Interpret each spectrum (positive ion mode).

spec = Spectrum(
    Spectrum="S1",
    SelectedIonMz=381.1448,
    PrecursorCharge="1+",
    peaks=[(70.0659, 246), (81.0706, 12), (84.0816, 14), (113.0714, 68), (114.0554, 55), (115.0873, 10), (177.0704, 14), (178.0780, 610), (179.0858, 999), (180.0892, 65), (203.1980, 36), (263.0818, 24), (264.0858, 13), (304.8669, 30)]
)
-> Tentative composition C21H21N2O5+. Likely class: Fluorenes. Elutes at 7.0 min. Collision energy 55.
Assigned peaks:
179.0858 C14H11+
178.0780 C14H10+•
114.0554 C5H8NO2+
113.0714 C5H9N2O+
70.0659 C4H8N+
Structure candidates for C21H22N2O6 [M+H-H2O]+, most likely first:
0.17 O=C(O)NCCCC(NC(=O)OCC1c2ccccc2-c2ccccc21)C(=O)O (in silico)
0.83 not listed

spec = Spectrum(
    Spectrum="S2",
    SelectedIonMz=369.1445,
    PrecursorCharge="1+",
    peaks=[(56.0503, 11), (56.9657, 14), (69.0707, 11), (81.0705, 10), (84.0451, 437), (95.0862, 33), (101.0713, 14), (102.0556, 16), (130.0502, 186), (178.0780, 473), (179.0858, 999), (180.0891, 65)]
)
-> Ion C20H21N2O5+, likely [M+H]+ of C20H20N2O5; structure open. Likely class: Carboxylic acids and derivatives. Elutes at 6.9 min. Collision energy 55.
Assigned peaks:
179.0858 C14H11+
178.0780 C14H10+•
130.0502 C5H8NO3+
84.0451 C4H6NO+
Structure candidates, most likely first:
0.50 Fmoc-glutamine, NC(=O)CCC(NC(=O)OCC1c2ccccc2-c2ccccc21)C(=O)O as [M+H]+
0.04 O=C(O)C1CCC(=O)N1C(=O)OCC1c2ccccc2-c2ccccc21 as [M+NH4]+
0.03 O=C1CC(C(=O)O)N(C(=O)OCC2c3ccccc3-c3ccccc32)C1 as [M+NH4]+
0.43 not listed

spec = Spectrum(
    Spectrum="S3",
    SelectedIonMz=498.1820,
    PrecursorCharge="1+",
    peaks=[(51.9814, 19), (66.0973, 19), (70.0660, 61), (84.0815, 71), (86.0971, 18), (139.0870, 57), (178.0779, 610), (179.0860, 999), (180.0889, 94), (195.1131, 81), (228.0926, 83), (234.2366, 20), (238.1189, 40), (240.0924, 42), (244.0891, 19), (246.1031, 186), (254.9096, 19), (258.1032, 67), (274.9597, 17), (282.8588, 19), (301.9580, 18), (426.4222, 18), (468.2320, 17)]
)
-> Low-mass fragments fit 139.0870 C7H11N2O+, 84.0815 C5H10N+. Elutes at 7.0 min. Collision energy 55.

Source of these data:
Source: Bacteroides fragilis
MS platform: Thermo Q-Exactive HF
Study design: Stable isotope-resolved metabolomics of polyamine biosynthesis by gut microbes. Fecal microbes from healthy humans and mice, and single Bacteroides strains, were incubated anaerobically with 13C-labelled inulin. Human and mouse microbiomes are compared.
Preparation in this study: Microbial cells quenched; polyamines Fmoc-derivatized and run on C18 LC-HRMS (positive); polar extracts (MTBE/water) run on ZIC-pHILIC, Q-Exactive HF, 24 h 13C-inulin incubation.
Method: Fmoc-derivatization-LC-HRMS
Treatment: 13C-labelled inulin tracer
Strain: ATCC 25285
Time: 24 h
Material: microbial cells
Data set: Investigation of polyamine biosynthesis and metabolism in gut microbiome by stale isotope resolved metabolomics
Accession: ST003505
